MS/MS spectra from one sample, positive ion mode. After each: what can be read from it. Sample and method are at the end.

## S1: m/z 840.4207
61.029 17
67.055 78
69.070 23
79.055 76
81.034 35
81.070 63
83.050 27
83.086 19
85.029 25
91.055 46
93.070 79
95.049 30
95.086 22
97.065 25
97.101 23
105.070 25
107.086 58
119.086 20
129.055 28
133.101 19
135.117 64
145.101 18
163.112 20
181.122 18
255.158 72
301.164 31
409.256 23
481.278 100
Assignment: Fragments with one fitting formula: 145.101 C11H13+, 135.117 C10H15+, 133.101 C10H13+, 129.055 C6H9O3+, 119.086 C9H11+, 107.086 C8H11+, 105.070 C8H9+, 97.101 C7H13+, 97.065 C6H9O+, 95.086 C7H11+, 95.049 C6H7O+, 93.070 C7H9+, 91.055 C7H7+, 85.029 C4H5O2+, 83.086 C6H11+, 83.050 C5H7O+, 81.070 C6H9+, 81.034 C5H5O+, 79.055 C6H7+, 69.070 C5H9+, 67.055 C5H7+, 61.029 C2H5O2+. Commonly read as 91.055 (benzyl or tropylium), though other structures fit. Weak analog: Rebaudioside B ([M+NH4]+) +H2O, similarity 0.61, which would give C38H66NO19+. CE 27.5.

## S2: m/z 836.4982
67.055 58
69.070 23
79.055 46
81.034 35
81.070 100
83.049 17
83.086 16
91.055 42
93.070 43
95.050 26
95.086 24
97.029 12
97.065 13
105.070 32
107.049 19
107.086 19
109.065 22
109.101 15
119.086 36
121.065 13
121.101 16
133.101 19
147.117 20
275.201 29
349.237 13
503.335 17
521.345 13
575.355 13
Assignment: Ion formula probably C41H74NO16+. (p = 0.69). CE 27.5.
Peak assignments: m/z 349.237 C21H33O4+ | m/z 275.201 C18H27O2+ | m/z 147.117 C11H15+ | m/z 133.101 C10H13+ | m/z 121.101 C9H13+ | m/z 121.065 C8H9O+ | m/z 119.086 C9H11+ | m/z 109.101 C8H13+ | m/z 109.065 C7H9O+ | m/z 107.086 C8H11+ | m/z 107.049 C7H7O+ | m/z 105.070 C8H9+ | m/z 97.065 C6H9O+ | m/z 97.029 C5H5O2+ | m/z 95.086 C7H11+ | m/z 95.050 C6H7O+ | m/z 93.070 C7H9+ | m/z 91.055 C7H7+ | m/z 83.086 C6H11+ | m/z 83.049 C5H7O+ | m/z 81.070 C6H9+ | m/z 81.034 C5H5O+ | m/z 79.055 C6H7+ | m/z 69.070 C5H9+ | m/z 67.055 C5H7+

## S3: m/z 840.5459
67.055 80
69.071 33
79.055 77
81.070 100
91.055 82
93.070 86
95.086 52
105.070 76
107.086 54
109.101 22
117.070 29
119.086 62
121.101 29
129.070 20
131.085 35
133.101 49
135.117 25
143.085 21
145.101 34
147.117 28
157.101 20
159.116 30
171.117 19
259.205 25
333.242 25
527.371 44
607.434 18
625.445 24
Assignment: Fragments with one fitting formula: 171.117 C13H15+, 159.116 C12H15+, 157.101 C12H13+, 147.117 C11H15+, 145.101 C11H13+, 143.085 C11H11+, 135.117 C10H15+, 133.101 C10H13+, 131.085 C10H11+, 129.070 C10H9+, 121.101 C9H13+, 119.086 C9H11+, 117.070 C9H9+, 109.101 C8H13+, 107.086 C8H11+, 105.070 C8H9+, 95.086 C7H11+, 93.070 C7H9+, 91.055 C7H7+, 81.070 C6H9+, 79.055 C6H7+, 69.071 C5H9+, 67.055 C5H7+. Commonly read as 91.055 (benzyl or tropylium), though other structures fit. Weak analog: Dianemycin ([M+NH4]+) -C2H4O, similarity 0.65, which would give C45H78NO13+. CE 27.5.

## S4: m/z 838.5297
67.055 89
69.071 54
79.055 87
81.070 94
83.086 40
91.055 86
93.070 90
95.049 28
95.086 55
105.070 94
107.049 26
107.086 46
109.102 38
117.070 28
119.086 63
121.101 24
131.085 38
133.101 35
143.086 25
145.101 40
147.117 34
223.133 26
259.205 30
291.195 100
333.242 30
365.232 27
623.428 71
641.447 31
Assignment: Ion formula probably C45H76NO13+. (p = 0.56). CE 27.5.
Peak assignments: m/z 641.447 C32H65O12+ | m/z 365.232 C21H33O5+ | m/z 333.242 C21H33O3+ | m/z 291.195 C18H27O3+ | m/z 259.205 C18H27O+ | m/z 223.133 C13H19O3+ | m/z 147.117 C11H15+ | m/z 145.101 C11H13+ | m/z 143.086 C11H11+ | m/z 133.101 C10H13+ | m/z 131.085 C10H11+ | m/z 121.101 C9H13+ | m/z 119.086 C9H11+ | m/z 117.070 C9H9+ | m/z 109.102 C8H13+ | m/z 107.086 C8H11+ | m/z 107.049 C7H7O+ | m/z 105.070 C8H9+ | m/z 95.086 C7H11+ | m/z 95.049 C6H7O+ | m/z 93.070 C7H9+ | m/z 91.055 C7H7+ | m/z 83.086 C6H11+ | m/z 81.070 C6H9+ | m/z 79.055 C6H7+ | m/z 69.071 C5H9+ | m/z 67.055 C5H7+

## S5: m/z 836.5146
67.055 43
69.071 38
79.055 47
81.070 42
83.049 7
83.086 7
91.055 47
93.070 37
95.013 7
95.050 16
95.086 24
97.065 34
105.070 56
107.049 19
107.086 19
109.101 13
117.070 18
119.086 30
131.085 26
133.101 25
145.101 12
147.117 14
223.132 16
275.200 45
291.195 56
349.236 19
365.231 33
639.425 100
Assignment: C45H74NO13+; most likely C45H70O13 as [M+NH4]+. No structure assigned. (p = 0.87). CE 27.5.
Peak assignments: m/z 639.425 C39H59O7+ | m/z 365.231 C21H33O5+ | m/z 291.195 C18H27O3+ | m/z 275.200 C18H27O2+ | m/z 223.132 C13H19O3+ | m/z 147.117 C11H15+ | m/z 145.101 C11H13+ | m/z 133.101 C10H13+ | m/z 131.085 C10H11+ | m/z 119.086 C9H11+ | m/z 117.070 C9H9+ | m/z 109.101 C8H13+ | m/z 107.086 C8H11+ | m/z 107.049 C7H7O+ | m/z 105.070 C8H9+ | m/z 97.065 C6H9O+ | m/z 95.086 C7H11+ | m/z 95.050 C6H7O+ | m/z 95.013 C5H3O2+ | m/z 93.070 C7H9+ | m/z 91.055 C7H7+ | m/z 83.086 C6H11+ | m/z 83.049 C5H7O+ | m/z 81.070 C6H9+ | m/z 79.055 C6H7+ | m/z 69.071 C5H9+ | m/z 67.055 C5H7+

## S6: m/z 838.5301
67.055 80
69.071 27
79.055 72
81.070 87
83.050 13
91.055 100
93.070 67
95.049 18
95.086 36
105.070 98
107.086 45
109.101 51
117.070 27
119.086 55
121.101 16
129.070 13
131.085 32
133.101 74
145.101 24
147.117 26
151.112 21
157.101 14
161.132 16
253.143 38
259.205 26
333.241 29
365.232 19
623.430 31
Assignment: Ion formula probably C45H76NO13+. (p = 0.56). CE 27.5.
Peak assignments: m/z 365.232 C21H33O5+ | m/z 333.241 C21H33O3+ | m/z 259.205 C18H27O+ | m/z 253.143 C14H21O4+ | m/z 161.132 C12H17+ | m/z 157.101 C12H13+ | m/z 151.112 C10H15O+ | m/z 147.117 C11H15+ | m/z 145.101 C11H13+ | m/z 133.101 C10H13+ | m/z 131.085 C10H11+ | m/z 129.070 C10H9+ | m/z 121.101 C9H13+ | m/z 119.086 C9H11+ | m/z 117.070 C9H9+ | m/z 109.101 C8H13+ | m/z 107.086 C8H11+ | m/z 105.070 C8H9+ | m/z 95.086 C7H11+ | m/z 95.049 C6H7O+ | m/z 93.070 C7H9+ | m/z 91.055 C7H7+ | m/z 83.050 C5H7O+ | m/z 81.070 C6H9+ | m/z 79.055 C6H7+ | m/z 69.071 C5H9+ | m/z 67.055 C5H7+

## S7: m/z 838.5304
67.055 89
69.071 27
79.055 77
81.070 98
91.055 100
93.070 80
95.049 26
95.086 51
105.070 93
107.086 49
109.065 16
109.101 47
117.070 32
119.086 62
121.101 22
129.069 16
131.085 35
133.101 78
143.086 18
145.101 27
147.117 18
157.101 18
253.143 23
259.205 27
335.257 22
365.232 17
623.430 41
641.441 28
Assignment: Ion formula probably C45H76NO13+. (p = 0.56). CE 27.5.
Peak assignments: m/z 641.441 C39H61O7+ | m/z 365.232 C21H33O5+ | m/z 259.205 C18H27O+ | m/z 253.143 C14H21O4+ | m/z 157.101 C12H13+ | m/z 147.117 C11H15+ | m/z 145.101 C11H13+ | m/z 143.086 C11H11+ | m/z 133.101 C10H13+ | m/z 131.085 C10H11+ | m/z 129.069 C10H9+ | m/z 121.101 C9H13+ | m/z 119.086 C9H11+ | m/z 117.070 C9H9+ | m/z 109.101 C8H13+ | m/z 109.065 C7H9O+ | m/z 107.086 C8H11+ | m/z 105.070 C8H9+ | m/z 95.086 C7H11+ | m/z 95.049 C6H7O+ | m/z 93.070 C7H9+ | m/z 91.055 C7H7+ | m/z 81.070 C6H9+ | m/z 79.055 C6H7+ | m/z 69.071 C5H9+ | m/z 67.055 C5H7+

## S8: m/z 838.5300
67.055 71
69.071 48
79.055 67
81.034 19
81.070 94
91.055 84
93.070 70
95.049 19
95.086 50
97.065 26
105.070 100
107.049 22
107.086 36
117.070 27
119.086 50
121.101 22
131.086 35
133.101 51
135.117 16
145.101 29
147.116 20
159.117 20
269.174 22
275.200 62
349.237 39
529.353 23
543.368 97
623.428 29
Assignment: Ion formula probably C45H76NO13+. (p = 0.51). CE 27.5.
Peak assignments: m/z 543.368 C33H51O6+ | m/z 529.353 C32H49O6+ | m/z 349.237 C21H33O4+ | m/z 275.200 C18H27O2+ | m/z 269.174 C15H25O4+ | m/z 159.117 C12H15+ | m/z 147.116 C11H15+ | m/z 145.101 C11H13+ | m/z 135.117 C10H15+ | m/z 133.101 C10H13+ | m/z 131.086 C10H11+ | m/z 121.101 C9H13+ | m/z 119.086 C9H11+ | m/z 117.070 C9H9+ | m/z 107.086 C8H11+ | m/z 107.049 C7H7O+ | m/z 105.070 C8H9+ | m/z 97.065 C6H9O+ | m/z 95.086 C7H11+ | m/z 95.049 C6H7O+ | m/z 93.070 C7H9+ | m/z 91.055 C7H7+ | m/z 81.070 C6H9+ | m/z 81.034 C5H5O+ | m/z 79.055 C6H7+ | m/z 69.071 C5H9+ | m/z 67.055 C5H7+

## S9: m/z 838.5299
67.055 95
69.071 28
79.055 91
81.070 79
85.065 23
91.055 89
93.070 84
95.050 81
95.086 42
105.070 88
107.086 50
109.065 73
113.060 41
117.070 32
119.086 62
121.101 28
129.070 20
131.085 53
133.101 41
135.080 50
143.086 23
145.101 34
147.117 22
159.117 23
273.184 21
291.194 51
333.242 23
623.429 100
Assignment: Ion formula probably C45H76NO13+. (p = 0.56). CE 27.5.
Peak assignments: m/z 333.242 C21H33O3+ | m/z 273.184 C18H25O2+ | m/z 159.117 C12H15+ | m/z 147.117 C11H15+ | m/z 145.101 C11H13+ | m/z 143.086 C11H11+ | m/z 135.080 C9H11O+ | m/z 133.101 C10H13+ | m/z 131.085 C10H11+ | m/z 129.070 C10H9+ | m/z 121.101 C9H13+ | m/z 119.086 C9H11+ | m/z 117.070 C9H9+ | m/z 113.060 C6H9O2+ | m/z 109.065 C7H9O+ | m/z 107.086 C8H11+ | m/z 105.070 C8H9+ | m/z 95.086 C7H11+ | m/z 95.050 C6H7O+ | m/z 93.070 C7H9+ | m/z 91.055 C7H7+ | m/z 85.065 C5H9O+ | m/z 81.070 C6H9+ | m/z 79.055 C6H7+ | m/z 69.071 C5H9+ | m/z 67.055 C5H7+

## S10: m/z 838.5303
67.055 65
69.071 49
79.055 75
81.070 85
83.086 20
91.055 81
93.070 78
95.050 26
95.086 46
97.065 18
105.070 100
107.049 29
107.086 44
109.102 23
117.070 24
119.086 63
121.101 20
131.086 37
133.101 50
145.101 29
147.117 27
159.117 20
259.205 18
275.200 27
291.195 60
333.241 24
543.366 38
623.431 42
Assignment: Ion formula probably C45H76NO13+. (p = 0.56). CE 27.5.
Peak assignments: m/z 543.366 C33H51O6+ | m/z 333.241 C21H33O3+ | m/z 291.195 C18H27O3+ | m/z 275.200 C18H27O2+ | m/z 259.205 C18H27O+ | m/z 159.117 C12H15+ | m/z 147.117 C11H15+ | m/z 145.101 C11H13+ | m/z 133.101 C10H13+ | m/z 131.086 C10H11+ | m/z 121.101 C9H13+ | m/z 119.086 C9H11+ | m/z 117.070 C9H9+ | m/z 109.102 C8H13+ | m/z 107.086 C8H11+ | m/z 107.049 C7H7O+ | m/z 105.070 C8H9+ | m/z 97.065 C6H9O+ | m/z 95.086 C7H11+ | m/z 95.050 C6H7O+ | m/z 93.070 C7H9+ | m/z 91.055 C7H7+ | m/z 83.086 C6H11+ | m/z 81.070 C6H9+ | m/z 79.055 C6H7+ | m/z 69.071 C5H9+ | m/z 67.055 C5H7+

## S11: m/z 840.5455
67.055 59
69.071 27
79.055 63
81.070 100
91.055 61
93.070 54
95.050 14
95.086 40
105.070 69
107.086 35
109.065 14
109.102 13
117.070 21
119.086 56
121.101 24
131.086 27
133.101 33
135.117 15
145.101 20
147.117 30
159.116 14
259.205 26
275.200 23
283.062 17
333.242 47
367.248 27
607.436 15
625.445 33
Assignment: Fragments with one fitting formula: 159.116 C12H15+, 147.117 C11H15+, 145.101 C11H13+, 135.117 C10H15+, 133.101 C10H13+, 131.086 C10H11+, 121.101 C9H13+, 119.086 C9H11+, 117.070 C9H9+, 109.102 C8H13+, 109.065 C7H9O+, 107.086 C8H11+, 105.070 C8H9+, 95.086 C7H11+, 95.050 C6H7O+, 93.070 C7H9+, 91.055 C7H7+, 81.070 C6H9+, 79.055 C6H7+, 69.071 C5H9+, 67.055 C5H7+. Commonly read as 91.055 (benzyl or tropylium), though other structures fit. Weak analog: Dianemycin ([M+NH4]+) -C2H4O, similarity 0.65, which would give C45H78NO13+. CE 27.5.

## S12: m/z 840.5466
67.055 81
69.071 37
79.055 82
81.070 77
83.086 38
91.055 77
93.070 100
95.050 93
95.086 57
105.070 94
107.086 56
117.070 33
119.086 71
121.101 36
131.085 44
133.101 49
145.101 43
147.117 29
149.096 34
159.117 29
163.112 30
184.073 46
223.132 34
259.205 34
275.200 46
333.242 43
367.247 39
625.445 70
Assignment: Fragments with one fitting formula: 159.117 C12H15+, 149.096 C10H13O+, 147.117 C11H15+, 145.101 C11H13+, 133.101 C10H13+, 131.085 C10H11+, 121.101 C9H13+, 119.086 C9H11+, 117.070 C9H9+, 107.086 C8H11+, 105.070 C8H9+, 95.086 C7H11+, 95.050 C6H7O+, 93.070 C7H9+, 91.055 C7H7+, 83.086 C6H11+, 81.070 C6H9+, 79.055 C6H7+, 69.071 C5H9+, 67.055 C5H7+. Commonly read as 91.055 (benzyl or tropylium), though other structures fit. CE 27.5.

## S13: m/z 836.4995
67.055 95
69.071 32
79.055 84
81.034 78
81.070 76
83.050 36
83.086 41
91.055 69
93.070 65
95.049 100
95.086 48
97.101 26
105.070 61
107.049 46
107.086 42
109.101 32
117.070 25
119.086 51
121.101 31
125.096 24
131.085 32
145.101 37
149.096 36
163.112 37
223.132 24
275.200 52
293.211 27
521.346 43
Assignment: Ion formula probably C41H74NO16+. (p = 0.69). CE 27.5.
Peak assignments: m/z 521.346 C30H49O7+ | m/z 293.211 C18H29O3+ | m/z 275.200 C18H27O2+ | m/z 223.132 C13H19O3+ | m/z 163.112 C11H15O+ | m/z 149.096 C10H13O+ | m/z 145.101 C11H13+ | m/z 131.085 C10H11+ | m/z 125.096 C8H13O+ | m/z 121.101 C9H13+ | m/z 119.086 C9H11+ | m/z 117.070 C9H9+ | m/z 109.101 C8H13+ | m/z 107.086 C8H11+ | m/z 107.049 C7H7O+ | m/z 105.070 C8H9+ | m/z 97.101 C7H13+ | m/z 95.086 C7H11+ | m/z 95.049 C6H7O+ | m/z 93.070 C7H9+ | m/z 91.055 C7H7+ | m/z 83.086 C6H11+ | m/z 83.050 C5H7O+ | m/z 81.070 C6H9+ | m/z 81.034 C5H5O+ | m/z 79.055 C6H7+ | m/z 69.071 C5H9+ | m/z 67.055 C5H7+

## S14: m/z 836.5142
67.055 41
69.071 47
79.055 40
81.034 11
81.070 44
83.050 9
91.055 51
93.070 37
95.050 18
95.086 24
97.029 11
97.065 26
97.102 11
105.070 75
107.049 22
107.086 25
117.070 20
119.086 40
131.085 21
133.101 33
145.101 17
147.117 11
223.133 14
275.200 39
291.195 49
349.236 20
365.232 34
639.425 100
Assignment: C45H74NO13+; most likely C45H70O13 as [M+NH4]+. No structure assigned. (p = 0.87). CE 27.5.
Peak assignments: m/z 639.425 C39H59O7+ | m/z 365.232 C21H33O5+ | m/z 349.236 C21H33O4+ | m/z 291.195 C18H27O3+ | m/z 275.200 C18H27O2+ | m/z 223.133 C13H19O3+ | m/z 147.117 C11H15+ | m/z 145.101 C11H13+ | m/z 133.101 C10H13+ | m/z 131.085 C10H11+ | m/z 119.086 C9H11+ | m/z 117.070 C9H9+ | m/z 107.086 C8H11+ | m/z 107.049 C7H7O+ | m/z 105.070 C8H9+ | m/z 97.102 C7H13+ | m/z 97.065 C6H9O+ | m/z 97.029 C5H5O2+ | m/z 95.086 C7H11+ | m/z 95.050 C6H7O+ | m/z 93.070 C7H9+ | m/z 91.055 C7H7+ | m/z 83.050 C5H7O+ | m/z 81.070 C6H9+ | m/z 81.034 C5H5O+ | m/z 79.055 C6H7+ | m/z 69.071 C5H9+ | m/z 67.055 C5H7+

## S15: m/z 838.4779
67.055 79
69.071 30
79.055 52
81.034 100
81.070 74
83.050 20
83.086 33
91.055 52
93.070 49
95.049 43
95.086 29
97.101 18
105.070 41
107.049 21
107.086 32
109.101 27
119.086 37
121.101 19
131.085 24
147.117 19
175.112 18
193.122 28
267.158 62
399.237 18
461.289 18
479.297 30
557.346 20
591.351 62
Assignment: Fragments with one fitting formula: 147.117 C11H15+, 131.085 C10H11+, 121.101 C9H13+, 119.086 C9H11+, 109.101 C8H13+, 107.086 C8H11+, 107.049 C7H7O+, 105.070 C8H9+, 97.101 C7H13+, 95.086 C7H11+, 95.049 C6H7O+, 93.070 C7H9+, 91.055 C7H7+, 83.086 C6H11+, 83.050 C5H7O+, 81.070 C6H9+, 81.034 C5H5O+, 79.055 C6H7+, 69.071 C5H9+, 67.055 C5H7+. Commonly read as 91.055 (benzyl or tropylium), though other structures fit. CE 27.5.

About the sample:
Study organism: Cercis glabra
Instrument: Q Exactive
Data set: Reference metabolome of Cercis glabra, several tissues, redundant spectra removed
